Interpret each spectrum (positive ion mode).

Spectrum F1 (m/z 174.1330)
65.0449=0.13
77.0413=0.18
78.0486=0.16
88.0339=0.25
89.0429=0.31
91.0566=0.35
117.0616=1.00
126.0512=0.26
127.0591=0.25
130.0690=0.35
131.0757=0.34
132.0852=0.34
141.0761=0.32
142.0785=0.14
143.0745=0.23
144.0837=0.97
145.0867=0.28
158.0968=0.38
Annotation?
Neutral losses: C3H6 to 132.0852. No formula scored well. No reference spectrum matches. Retention 378 s.

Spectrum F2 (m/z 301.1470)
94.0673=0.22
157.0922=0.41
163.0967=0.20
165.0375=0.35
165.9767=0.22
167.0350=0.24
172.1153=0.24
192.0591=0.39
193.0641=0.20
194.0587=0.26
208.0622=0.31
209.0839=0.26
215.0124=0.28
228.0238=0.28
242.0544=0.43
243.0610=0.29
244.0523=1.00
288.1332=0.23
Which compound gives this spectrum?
No formula scored well. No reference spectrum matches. Retention 402 s.

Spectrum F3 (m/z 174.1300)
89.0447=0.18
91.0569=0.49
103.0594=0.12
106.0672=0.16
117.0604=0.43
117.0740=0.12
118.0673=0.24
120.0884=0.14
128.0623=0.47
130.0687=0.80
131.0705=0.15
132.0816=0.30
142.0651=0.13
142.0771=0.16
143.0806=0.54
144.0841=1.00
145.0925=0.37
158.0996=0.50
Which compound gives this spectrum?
Composition C12H16N+; not identified further. A better scan would help confirm this. Some main peaks are unassigned, so the spectrum may be mixed. Retention 405 s.

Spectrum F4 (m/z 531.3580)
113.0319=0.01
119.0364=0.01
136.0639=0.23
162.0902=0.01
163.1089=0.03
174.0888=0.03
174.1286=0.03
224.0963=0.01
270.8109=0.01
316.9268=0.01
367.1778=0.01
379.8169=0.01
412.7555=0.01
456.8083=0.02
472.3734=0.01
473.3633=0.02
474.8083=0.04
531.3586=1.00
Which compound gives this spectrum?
Low-mass fragments fit 174.1286 C12H16N+, 163.1089 C6H15N2O3+. No formula scored well. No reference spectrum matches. Retention 380 s.

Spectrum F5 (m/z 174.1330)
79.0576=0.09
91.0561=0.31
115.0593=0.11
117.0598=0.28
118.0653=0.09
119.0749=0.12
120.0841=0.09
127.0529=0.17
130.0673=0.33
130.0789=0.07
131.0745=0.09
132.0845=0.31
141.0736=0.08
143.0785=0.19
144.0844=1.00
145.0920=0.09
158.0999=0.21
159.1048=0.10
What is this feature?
Neutral losses: C3H6 to 132.0845, C3H9N to 115.0593. No formula scored well. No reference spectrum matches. Retention 398 s.

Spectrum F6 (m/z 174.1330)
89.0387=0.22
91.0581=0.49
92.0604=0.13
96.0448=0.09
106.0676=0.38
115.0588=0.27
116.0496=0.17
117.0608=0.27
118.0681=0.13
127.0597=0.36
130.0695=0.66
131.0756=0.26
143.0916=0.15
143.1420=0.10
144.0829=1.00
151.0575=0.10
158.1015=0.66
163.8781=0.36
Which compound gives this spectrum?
Neutral losses: CH5N to 143.0916, C3H9N to 115.0588. No formula scored well. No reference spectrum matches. Retention 403 s.

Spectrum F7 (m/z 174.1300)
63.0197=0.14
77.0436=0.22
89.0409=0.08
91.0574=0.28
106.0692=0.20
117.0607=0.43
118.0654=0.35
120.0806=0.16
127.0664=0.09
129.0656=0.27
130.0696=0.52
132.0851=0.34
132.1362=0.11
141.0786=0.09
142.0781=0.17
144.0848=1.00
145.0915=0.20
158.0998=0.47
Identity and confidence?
Likely formula C12H15N ([M+H]+, ion C12H16N+). Some main peaks are unassigned, so the spectrum may be mixed. Retention 407 s.

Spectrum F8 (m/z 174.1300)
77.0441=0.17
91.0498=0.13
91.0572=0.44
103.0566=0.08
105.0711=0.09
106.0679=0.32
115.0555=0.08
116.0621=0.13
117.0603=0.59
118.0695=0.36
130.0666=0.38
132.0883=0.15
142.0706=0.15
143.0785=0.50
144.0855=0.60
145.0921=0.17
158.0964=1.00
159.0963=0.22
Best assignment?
Tentative composition C12H16N+. A better scan would help confirm this. Some main peaks are unassigned, so the spectrum may be mixed. Retention 380 s.

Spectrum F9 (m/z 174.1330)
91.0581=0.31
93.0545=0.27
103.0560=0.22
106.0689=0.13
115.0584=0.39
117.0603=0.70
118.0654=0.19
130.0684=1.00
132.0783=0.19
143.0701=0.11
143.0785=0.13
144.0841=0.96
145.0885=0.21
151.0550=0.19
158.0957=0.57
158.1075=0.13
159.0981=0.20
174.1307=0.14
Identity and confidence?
Neutral losses: C3H9N to 115.0584, C5H8 to 106.0689. No formula scored well. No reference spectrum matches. Retention 405 s.

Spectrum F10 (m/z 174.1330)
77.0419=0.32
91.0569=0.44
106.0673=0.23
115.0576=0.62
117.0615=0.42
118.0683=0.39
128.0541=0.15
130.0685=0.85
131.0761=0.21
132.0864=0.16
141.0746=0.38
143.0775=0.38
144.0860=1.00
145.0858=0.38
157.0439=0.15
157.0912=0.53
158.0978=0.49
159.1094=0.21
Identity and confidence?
Neutral losses: C3H6 to 132.0864. No formula scored well. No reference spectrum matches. Retention 397 s.

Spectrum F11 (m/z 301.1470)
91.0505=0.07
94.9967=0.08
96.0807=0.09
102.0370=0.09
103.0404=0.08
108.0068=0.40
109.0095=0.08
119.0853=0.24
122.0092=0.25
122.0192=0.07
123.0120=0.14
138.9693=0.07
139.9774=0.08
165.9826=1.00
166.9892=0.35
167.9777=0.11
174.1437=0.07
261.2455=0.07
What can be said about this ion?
Low-mass fragments fit 103.0404 C4H7O3+, 96.0807 C6H10N+. No formula scored well. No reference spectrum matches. Retention 390 s.

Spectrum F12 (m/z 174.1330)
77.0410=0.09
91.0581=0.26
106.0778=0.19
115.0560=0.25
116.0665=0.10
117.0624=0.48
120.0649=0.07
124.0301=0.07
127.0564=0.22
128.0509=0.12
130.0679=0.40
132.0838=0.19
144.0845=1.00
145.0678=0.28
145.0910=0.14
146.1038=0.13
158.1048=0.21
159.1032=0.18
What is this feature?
No formula scored well. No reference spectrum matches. Retention 389 s.

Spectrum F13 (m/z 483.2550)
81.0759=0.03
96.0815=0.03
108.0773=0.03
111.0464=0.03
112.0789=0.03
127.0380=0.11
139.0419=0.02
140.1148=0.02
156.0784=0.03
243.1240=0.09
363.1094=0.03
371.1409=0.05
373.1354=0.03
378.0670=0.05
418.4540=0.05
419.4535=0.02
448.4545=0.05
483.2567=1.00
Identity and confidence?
Low-mass fragments fit 96.0815 C6H10N+. No formula scored well. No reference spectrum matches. Retention 381 s.

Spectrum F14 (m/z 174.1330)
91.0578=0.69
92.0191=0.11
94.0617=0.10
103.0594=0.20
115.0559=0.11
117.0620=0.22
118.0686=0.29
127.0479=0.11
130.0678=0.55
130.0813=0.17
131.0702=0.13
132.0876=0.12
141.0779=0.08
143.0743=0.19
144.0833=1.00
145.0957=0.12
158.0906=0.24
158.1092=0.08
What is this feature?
No formula scored well. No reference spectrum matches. Retention 386 s.

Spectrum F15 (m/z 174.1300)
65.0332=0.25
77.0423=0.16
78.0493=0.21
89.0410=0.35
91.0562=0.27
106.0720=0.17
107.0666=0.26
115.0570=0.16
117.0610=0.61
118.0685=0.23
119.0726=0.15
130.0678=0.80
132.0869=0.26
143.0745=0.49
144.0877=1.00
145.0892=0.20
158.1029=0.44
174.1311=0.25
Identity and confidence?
Composition C12H16N+; not identified further. A better scan would help confirm this. Some main peaks are unassigned, so the spectrum may be mixed. Retention 407 s.

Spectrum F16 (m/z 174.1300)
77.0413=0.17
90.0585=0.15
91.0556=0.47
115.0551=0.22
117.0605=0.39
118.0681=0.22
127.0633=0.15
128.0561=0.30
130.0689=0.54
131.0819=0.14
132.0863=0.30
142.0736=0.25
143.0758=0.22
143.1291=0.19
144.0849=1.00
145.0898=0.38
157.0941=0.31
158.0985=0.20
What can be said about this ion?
Tentative composition C12H16N+. A better scan would help confirm this. Some main peaks are unassigned, so the spectrum may be mixed. Retention 391 s.

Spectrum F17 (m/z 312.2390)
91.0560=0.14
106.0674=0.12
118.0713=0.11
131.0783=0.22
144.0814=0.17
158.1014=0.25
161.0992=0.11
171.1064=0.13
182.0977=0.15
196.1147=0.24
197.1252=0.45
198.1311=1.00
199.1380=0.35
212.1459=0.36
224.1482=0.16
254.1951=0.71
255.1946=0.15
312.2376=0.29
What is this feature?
No formula scored well. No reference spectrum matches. Retention 383 s.

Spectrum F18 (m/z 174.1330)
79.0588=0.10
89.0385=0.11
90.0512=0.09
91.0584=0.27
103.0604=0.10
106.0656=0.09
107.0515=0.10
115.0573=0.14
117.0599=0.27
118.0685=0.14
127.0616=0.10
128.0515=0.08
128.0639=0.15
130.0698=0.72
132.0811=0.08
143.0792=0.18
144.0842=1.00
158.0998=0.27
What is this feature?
No formula scored well. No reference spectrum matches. Retention 403 s.

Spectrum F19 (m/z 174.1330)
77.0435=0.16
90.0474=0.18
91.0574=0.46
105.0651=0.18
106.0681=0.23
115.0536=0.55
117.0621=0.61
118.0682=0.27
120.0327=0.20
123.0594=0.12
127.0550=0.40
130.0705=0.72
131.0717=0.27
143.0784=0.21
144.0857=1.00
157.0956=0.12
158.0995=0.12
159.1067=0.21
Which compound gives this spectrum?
No formula scored well. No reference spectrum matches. Retention 401 s.

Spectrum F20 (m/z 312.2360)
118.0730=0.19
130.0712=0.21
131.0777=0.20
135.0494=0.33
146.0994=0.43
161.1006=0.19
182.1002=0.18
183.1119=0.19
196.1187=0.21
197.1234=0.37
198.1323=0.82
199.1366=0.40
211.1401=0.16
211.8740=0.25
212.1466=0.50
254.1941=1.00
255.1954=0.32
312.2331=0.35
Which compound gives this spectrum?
No formula scored well. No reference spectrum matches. Retention 385 s.

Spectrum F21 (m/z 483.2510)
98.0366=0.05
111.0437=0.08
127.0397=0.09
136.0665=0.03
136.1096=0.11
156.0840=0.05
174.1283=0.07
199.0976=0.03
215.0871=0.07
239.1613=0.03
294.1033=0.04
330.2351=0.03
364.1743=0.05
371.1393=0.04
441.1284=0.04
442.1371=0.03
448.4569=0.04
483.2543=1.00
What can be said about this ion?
Low-mass fragments fit 174.1283 C12H16N+, 127.0397 C6H7O3+. No formula scored well. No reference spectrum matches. Retention 382 s.

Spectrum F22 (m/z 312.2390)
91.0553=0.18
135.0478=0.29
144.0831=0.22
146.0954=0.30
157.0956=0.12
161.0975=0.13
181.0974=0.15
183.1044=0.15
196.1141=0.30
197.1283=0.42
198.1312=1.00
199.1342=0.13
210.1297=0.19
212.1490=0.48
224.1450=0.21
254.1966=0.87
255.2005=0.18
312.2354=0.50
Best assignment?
Low-mass fragments fit 91.0553 C7H7+. No formula scored well. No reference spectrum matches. Retention 382 s.

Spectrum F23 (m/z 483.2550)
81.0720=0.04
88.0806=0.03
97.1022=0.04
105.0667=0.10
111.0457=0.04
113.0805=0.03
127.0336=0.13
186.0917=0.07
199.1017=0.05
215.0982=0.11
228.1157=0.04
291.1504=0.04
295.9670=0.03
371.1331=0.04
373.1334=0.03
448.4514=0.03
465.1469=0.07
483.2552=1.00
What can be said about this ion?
Low-mass fragments fit 105.0667 C3H9N2O2+, 97.1022 C7H13+. No formula scored well. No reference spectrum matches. Retention 382 s.

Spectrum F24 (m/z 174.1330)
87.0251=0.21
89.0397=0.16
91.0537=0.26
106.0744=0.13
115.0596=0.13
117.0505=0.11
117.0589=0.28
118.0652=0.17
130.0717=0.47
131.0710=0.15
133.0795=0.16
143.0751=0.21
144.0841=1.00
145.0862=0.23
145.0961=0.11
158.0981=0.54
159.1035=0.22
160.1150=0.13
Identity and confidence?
Neutral losses: C3H9N to 115.0596. No formula scored well. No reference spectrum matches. Retention 388 s.

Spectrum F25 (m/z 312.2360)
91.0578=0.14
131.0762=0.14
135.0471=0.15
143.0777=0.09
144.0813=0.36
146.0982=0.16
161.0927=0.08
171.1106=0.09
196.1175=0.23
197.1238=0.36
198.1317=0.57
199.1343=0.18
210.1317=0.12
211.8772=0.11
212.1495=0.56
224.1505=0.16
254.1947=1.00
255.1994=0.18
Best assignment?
No formula scored well. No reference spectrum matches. Retention 384 s.

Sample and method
Source: Bacillus velezensis and Burkholderia glumae
Mass spectrometer: Xevo G2 Q-Tof
Study design: Bacillus velezensis was grown alone and in co-culture with the pathogens Burkholderia glumae, Gaeumannomyces graminis and Rhizoctonia solani on LB or PDA. Extracts from monocultures, co-culture zones and interaction zones were compared with medium blanks to study metabolites produced during antagonism.
Preparation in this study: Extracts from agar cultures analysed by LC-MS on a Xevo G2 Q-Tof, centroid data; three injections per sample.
Sample metadata: treatment: co-culture with B. glumae; setting: co-culture zone, B. velezensis side
Dataset: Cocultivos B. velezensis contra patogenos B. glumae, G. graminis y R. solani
